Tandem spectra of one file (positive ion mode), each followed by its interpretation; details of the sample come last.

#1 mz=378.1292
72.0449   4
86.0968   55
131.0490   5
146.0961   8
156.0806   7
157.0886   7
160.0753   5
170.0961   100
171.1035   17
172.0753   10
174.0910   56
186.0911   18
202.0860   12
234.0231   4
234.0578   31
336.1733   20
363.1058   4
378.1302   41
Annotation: Likely calcium adduct ion: CaC14H25N3O5Na+. Estimated probability 0.57. tR 27.4 min.

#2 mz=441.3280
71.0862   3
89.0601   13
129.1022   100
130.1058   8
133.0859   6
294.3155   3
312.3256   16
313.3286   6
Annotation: Low-mass fragments fit 133.0859 C6H13O3+, 129.1022 C6H13N2O+, 89.0601 C4H9O2+. tR 31.5 min.

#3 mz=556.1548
84.0812   25 (C5H10N+)
86.0968   12 (C5H12N+)
131.0493   4
144.0806   8 (C10H10N+)
146.0963   6 (C10H12N+)
168.0805   15
169.0886   11 (C12H11N+•)
170.0962   100 (C12H12N+)
171.1032   10
172.0753   9 (C11H10NO+)
174.0911   46 (C11H12NO+)
184.0756   11
186.0910   20 (C12H12NO+)
202.0858   12 (C12H12NO2+)
220.9904   9
234.0216   17
234.0580   20 (C12H12NO2S+)
556.1580   4 (C27H30N3O6S2+ (precursor))
Annotation: Best ion formula, uncertain: C27H30N3O6S2+. Likely class: Naphthalenes. Estimated probability 0.81. tR 27.0 min.

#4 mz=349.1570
84.0812   2 (C5H10N+)
114.0914   11 (C6H12NO+)
119.0852   1 (C9H11+)
157.0884   21 (C11H11N+•)
158.0916   1
170.0961   12 (C12H12N+ (loss of C6H13NO3S))
171.1036   4 (C12H13N+•)
172.0754   17 (C11H10NO+ (loss of C7H15NO2S))
174.0910   4 (C11H12NO+ (loss of C7H13NO2S))
186.0913   2 (C12H12NO+ (loss of C6H13NO2S))
187.0981   1
202.0860   1 (C12H12NO2+ (loss of C6H13NOS))
221.0504   2
234.0580   3 (C12H12NO2S+ (loss of C6H13NO))
303.1157   2
317.1310   3
334.1339   4
349.1574   100 (C18H25N2O3S+ (precursor))
Annotation: Tentatively COCC1CCCN1S(=O)(=O)c1cccc2c(N(C)C)cccc12 or a related isomer (C18H24N2O3S, [M+H]+). Likely class: Naphthalenes. Estimated probability 0.52. tR 25.7 min.
Chance of each structure for C18H24N2O3S [M+H]+: COCC1CCCN1S(=O)(=O)c1cccc2c(N(C)C)cccc12, p=0.38; other, p=0.62

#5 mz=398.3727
129.1022   100 (C6H13N2O+)
130.1062   2
252.2683   5 (C17H34N+ (loss of C6H14N2O2))
270.2786   29
271.2811   2
282.2787   13
327.3363   8
398.3745   4 (C23H48N3O2+ (precursor))
Annotation: Best ion formula, uncertain: C23H48N3O2+. Estimated probability 0.57. tR 29.7 min.

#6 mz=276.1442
57.0705   27 (C4H9+)
59.9909   15 (CH2NS+)
116.0529   82 (C5H10NS+ (loss of C8H16OS))
172.1152   100 (C9H18NS+ (loss of C4H8OS))
173.1186   6
206.1028   9 (C9H20NS2+ (loss of C4H6O))
276.1447   10 (C13H26NOS2+ (precursor))
Annotation: C13H26NOS2+; most likely C13H25NOS2 as [M+H]+. No structure assigned. Estimated probability 0.74. tR 30.2 min.
Chance of each structure for C13H25NOS2 [M+H]+: CCCCN(CCCC)C(=S)SCCC(C)=O (in silico), p=0.21; other, p=0.79

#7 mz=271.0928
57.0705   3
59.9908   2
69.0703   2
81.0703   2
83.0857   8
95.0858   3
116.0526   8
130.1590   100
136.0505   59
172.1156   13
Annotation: Possibly a dimer of the ion at 136.0505. Low-mass fragments fit 136.0505 C6H6N3O+, 83.0857 C6H11+. tR 29.5 min.

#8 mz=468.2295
84.0811   3
131.0489   4
134.0964   4
146.0964   5 (C10H12N+)
170.0962   100 (C12H12N+)
171.1038   19 (C12H13N+•)
172.1118   4
174.0911   40 (C11H12NO+)
186.0911   9 (C12H12NO+)
190.1589   5 (C13H20N+)
202.0859   9 (C12H12NO2+)
206.1775   10
217.1696   29 (C14H21N2+)
234.0580   21 (C12H12NO2S+)
319.1463   4
389.2467   4
440.2359   23
468.2294   7 (C26H34N3O3S+ (precursor))
Annotation: C26H34N3O3S+; most likely C26H33N3O3S as [M+H]+. No structure assigned. Estimated probability 0.81. tR 25.7 min.

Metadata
Source given for the study: environmental samples
Sample: method: carboxylic derivatization
Title: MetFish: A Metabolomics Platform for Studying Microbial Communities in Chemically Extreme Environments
